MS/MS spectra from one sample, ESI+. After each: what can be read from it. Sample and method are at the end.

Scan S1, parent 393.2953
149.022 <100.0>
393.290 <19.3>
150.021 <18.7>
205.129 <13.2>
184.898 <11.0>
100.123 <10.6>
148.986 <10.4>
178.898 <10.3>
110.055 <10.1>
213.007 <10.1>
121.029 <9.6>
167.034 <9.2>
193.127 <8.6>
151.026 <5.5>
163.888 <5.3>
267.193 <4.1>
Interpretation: Composition C22H42NaO4+; not identified further. A better scan would help confirm this. tR 9.8 min.

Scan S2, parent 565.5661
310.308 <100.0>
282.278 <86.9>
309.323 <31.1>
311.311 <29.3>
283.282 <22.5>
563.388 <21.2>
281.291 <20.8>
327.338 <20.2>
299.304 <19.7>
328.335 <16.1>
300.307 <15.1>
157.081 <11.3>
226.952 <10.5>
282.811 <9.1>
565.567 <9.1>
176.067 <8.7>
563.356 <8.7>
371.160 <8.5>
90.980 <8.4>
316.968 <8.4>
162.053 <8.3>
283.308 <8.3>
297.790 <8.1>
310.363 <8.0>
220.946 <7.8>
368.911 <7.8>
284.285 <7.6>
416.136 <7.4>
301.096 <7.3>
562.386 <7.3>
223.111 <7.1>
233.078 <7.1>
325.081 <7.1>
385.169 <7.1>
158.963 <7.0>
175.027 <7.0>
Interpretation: [M+H]+ of C36H72N2O2; a weak lead is N-[2-(hexadecanoylamino)ethyl]octadecanamide, CCCCCCCCCCCCCCCCCC(=O)NCCNC(=O)CCCCCCCCCCCCCCC or something close to it. A better scan would help confirm this. Estimated probability 0.69. tR 10.4 min.
Peaks:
- 282.278 = C18H36NO+
- 283.308 = C18H39N2+
- 299.304 = C18H39N2O+
- 310.308 = C20H40NO+
- 327.338 = C20H43N2O+
- 565.567 = C36H73N2O2+ precursor
Candidates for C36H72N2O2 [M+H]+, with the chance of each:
- N-[2-(hexadecanoylamino)ethyl]octadecanamide, CCCCCCCCCCCCCCCCCC(=O)NCCNC(=O)CCCCCCCCCCCCCCC 0.69
- other 0.31

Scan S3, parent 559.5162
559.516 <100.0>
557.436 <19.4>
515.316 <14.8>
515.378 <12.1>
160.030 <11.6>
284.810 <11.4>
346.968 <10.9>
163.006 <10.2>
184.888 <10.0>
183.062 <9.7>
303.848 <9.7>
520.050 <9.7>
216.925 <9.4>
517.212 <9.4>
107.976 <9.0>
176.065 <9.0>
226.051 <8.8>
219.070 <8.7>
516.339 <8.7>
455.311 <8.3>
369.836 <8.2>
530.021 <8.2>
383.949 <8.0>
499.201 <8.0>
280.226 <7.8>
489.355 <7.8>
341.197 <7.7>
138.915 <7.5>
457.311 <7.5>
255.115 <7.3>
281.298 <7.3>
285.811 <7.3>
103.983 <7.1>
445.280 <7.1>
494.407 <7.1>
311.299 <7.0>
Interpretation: Ion formula probably C34H68N2NaO2+. Another ion of the same compound would help confirm this. tR 10.4 min.

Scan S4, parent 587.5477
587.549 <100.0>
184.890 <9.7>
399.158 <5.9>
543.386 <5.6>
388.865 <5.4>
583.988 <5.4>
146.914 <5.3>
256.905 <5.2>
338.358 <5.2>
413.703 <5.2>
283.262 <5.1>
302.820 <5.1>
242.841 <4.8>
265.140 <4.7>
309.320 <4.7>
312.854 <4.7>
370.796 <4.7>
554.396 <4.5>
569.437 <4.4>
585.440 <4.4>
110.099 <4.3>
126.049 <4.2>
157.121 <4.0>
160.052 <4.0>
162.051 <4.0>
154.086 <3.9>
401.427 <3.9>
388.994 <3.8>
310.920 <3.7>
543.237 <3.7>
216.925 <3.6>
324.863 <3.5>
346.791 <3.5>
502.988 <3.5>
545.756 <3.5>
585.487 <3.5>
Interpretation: Ion formula probably C36H72N2NaO2+. Another ion of the same compound would help confirm this. tR 10.4 min.

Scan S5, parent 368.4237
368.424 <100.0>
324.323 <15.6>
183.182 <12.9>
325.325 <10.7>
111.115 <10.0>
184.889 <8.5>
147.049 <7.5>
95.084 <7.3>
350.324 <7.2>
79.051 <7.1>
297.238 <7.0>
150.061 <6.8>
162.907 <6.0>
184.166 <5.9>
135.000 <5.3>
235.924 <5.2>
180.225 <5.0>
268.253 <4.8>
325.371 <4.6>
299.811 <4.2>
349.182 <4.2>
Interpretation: Ion formula probably C25H54N+. A better scan would help confirm this. tR 9.9 min.

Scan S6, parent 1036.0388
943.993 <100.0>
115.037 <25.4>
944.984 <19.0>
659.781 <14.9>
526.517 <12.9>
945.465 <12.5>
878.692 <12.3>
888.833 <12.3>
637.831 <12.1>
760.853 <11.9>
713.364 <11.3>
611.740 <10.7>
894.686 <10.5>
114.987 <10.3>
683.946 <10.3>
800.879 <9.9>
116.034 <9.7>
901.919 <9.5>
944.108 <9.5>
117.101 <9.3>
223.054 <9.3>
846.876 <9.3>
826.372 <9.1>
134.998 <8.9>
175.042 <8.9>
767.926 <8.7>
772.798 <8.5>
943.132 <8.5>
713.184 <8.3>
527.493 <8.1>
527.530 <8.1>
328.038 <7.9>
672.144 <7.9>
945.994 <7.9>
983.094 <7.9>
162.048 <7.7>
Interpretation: Low-mass fragments fit 117.101 C5H13N2O+, 116.034 C4H6NO3+. Formula: undetermined. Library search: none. tR 5.9 min.

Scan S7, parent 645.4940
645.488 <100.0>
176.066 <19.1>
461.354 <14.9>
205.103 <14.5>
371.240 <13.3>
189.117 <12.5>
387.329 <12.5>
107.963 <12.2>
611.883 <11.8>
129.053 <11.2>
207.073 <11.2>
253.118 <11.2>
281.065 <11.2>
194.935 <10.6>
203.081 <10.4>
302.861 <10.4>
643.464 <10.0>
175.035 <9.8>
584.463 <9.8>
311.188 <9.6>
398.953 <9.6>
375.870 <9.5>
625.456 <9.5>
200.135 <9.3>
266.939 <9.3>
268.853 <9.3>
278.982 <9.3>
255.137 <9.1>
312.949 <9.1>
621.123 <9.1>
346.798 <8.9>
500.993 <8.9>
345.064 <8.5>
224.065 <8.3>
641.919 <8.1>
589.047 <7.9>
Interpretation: Ion formula probably C34H70NaO9+. Another ion of the same compound would help confirm this. tR 10.0 min.

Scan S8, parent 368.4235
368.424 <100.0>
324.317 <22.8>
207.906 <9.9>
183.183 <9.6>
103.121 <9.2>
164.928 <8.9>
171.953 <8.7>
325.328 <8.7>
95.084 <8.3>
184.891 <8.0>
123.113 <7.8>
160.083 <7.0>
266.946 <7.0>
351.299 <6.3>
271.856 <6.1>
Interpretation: Ion formula probably C25H54N+. A better scan would help confirm this. tR 9.4 min.

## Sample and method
MS platform: maXis
Sample: run type: blank
Project: CF Strains Todd Hewitt Agar
Repository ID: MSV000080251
